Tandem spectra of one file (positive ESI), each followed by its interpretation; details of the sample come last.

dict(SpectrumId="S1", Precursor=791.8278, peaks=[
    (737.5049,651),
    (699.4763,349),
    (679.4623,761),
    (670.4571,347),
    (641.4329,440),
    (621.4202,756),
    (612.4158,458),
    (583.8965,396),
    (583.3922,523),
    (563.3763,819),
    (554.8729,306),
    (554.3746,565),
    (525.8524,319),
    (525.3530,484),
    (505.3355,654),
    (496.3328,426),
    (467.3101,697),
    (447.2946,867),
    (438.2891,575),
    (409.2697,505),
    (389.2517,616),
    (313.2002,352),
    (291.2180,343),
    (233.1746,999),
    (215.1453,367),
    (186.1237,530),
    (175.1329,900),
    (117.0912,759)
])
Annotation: Small ions: 117.0912 C6H13O2+. RT 618 s.

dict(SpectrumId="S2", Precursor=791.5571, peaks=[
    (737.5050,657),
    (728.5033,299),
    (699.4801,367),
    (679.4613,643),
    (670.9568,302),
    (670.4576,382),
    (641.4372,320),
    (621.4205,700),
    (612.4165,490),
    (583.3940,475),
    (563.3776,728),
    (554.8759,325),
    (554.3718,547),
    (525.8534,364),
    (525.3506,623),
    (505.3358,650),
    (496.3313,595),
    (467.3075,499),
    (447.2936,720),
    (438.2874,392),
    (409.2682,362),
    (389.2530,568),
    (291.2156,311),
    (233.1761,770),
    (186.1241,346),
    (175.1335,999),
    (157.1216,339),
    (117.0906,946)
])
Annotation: Small ions: 157.1216 C9H17O2+, 117.0906 C6H13O2+. RT 623 s.

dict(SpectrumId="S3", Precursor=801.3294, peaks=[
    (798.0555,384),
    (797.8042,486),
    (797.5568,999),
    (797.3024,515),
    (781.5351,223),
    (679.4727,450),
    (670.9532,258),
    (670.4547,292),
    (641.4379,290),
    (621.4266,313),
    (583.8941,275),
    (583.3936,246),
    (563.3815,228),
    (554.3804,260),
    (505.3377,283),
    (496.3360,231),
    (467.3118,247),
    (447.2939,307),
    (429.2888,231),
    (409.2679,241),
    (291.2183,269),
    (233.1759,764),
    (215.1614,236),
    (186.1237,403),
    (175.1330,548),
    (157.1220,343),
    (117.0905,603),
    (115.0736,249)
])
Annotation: Small ions: 157.1220 C9H17O2+, 117.0905 C6H13O2+. RT 643 s.

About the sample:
Sample origin: Mus musculus
MS platform: impact
Run details: health: healthy; extract: methanol-water (1:1); material: caecum tissue; method: C18 RP-UHPLC, Bruker Maxis Impact, positive ESI
Dataset: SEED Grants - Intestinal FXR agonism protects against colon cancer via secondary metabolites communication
Keywords: SEED Grants, Mouse, GNPS, Metabolomics
